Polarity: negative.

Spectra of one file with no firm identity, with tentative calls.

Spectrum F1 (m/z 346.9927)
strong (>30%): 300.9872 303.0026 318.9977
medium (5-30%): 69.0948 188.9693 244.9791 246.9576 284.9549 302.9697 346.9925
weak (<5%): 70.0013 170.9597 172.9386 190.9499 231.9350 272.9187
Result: Likely inorganic or metal-containing ion.

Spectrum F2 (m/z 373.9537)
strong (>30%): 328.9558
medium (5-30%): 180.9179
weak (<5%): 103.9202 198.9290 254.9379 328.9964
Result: Likely inorganic or metal-containing ion.

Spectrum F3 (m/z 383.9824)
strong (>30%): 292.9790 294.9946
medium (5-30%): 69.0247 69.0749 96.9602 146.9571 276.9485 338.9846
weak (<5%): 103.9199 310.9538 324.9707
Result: Ranked ion formulas (unconfirmed): C9H12N3O8P2S- (74% of fragment height).

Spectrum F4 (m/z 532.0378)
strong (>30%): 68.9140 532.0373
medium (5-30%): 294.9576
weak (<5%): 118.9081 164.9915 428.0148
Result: Likely inorganic or metal-containing ion.

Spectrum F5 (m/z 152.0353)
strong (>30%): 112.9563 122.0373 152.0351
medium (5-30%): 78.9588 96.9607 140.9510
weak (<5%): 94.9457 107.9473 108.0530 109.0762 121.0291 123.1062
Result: Likely formula C7H7NO3 ([M-H]-, ion C7H6NO3-).

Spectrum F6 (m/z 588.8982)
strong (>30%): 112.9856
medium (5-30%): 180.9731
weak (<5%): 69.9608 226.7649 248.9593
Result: Likely inorganic or metal-containing ion.

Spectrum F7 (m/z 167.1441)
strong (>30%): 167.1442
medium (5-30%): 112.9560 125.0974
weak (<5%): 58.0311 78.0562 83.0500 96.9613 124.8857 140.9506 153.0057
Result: Mass differences fit C3H6 to 125.0974. Likely formula C11H20O ([M-H]-, ion C11H19O-).

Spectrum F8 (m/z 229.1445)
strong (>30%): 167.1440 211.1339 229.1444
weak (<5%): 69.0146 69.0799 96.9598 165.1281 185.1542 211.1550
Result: Mass differences fit H2O to 211.1339. Tentatively Dodecanedioic acid, O=C(O)CCCCCCCCCCC(=O)O or a related isomer (C12H22O4, [M-H]-).
Ranked candidates for C12H22O4 [M-H]-: Dodecanedioic acid, O=C(O)CCCCCCCCCCC(=O)O 0.56; other 0.44

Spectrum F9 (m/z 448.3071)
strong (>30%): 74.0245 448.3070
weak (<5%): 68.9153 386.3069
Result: Likely Glycoursodeoxycholic acid, CC(CCC(=O)NCC(=O)O)C1CCC2C3C(O)CC4CC(O)CCC4(C)C3CCC12C or a close isomer (C26H43NO5, [M-H]-).
Ranked candidates for C26H43NO5 [M-H]-: glycodeoxycholic acid, CC(CCC(=O)NCC(=O)O)C1CCC2C3CCC4CC(O)CCC4(C)C3CC(O)C12C 0.30; Glycoursodeoxycholic acid, CC(CCC(=O)NCC(=O)O)C1CCC2C3C(O)CC4CC(O)CCC4(C)C3CCC12C 0.17; Glycohyodeoxycholic acid, CC(CCC(=O)NCC(=O)O)C1CCC2C3CC(O)C4CC(O)CCC4(C)C3CCC12C 0.15; other 0.38

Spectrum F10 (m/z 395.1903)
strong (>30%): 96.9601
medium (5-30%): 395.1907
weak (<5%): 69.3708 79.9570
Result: Likely pregnenolone sulfate, CC(=O)C1CCC2C3CC=C4CC(OS(=O)(=O)O)CCC4(C)C3CCC12C or a close isomer (C21H32O5S, [M-H]-). Likely class: Steroids and steroid derivatives.
Ranked candidates for C21H32O5S [M-H]-: pregnenolone sulfate, CC(=O)C1CCC2C3CC=C4CC(OS(=O)(=O)O)CCC4(C)C3CCC12C 0.27; CC(=O)C1CCC2C3CC=C4CCC(OS(=O)(=O)O)CC4(C)C3CCC12C 0.04; other 0.69

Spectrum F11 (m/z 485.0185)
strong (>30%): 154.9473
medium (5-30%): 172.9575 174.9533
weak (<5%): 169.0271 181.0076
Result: Likely inorganic or metal-containing ion.

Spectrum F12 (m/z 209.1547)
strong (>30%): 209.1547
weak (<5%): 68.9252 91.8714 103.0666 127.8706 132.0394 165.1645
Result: Mass differences fit CO2 to 165.1645. Likely formula C13H22O2 ([M-H]-, ion C13H21O2-).

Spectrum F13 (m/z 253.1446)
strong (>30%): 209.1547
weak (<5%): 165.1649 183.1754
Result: Mass differences fit CO2 to 209.1547. [M-H]- of C14H22O4, probably C=C1C(=O)OC(CCCCCCCC)C1C(=O)O.
Ranked candidates for C14H22O4 [M-H]-: C=C1C(=O)OC(CCCCCCCC)C1C(=O)O 0.81; other 0.19

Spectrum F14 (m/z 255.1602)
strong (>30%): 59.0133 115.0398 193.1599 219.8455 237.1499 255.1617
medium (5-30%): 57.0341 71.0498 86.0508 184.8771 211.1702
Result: Mass differences fit H2O to 237.1499, CO2 to 211.1702.

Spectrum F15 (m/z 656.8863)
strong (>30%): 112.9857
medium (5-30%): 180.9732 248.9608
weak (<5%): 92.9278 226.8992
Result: Likely inorganic or metal-containing ion.

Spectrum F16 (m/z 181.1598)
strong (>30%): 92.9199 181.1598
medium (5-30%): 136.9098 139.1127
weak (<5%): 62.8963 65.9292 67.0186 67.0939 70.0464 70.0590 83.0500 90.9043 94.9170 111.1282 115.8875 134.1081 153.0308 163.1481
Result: Mass differences fit C3H6 to 139.1127. Likely formula C12H22O ([M-H]-, ion C12H21O-).
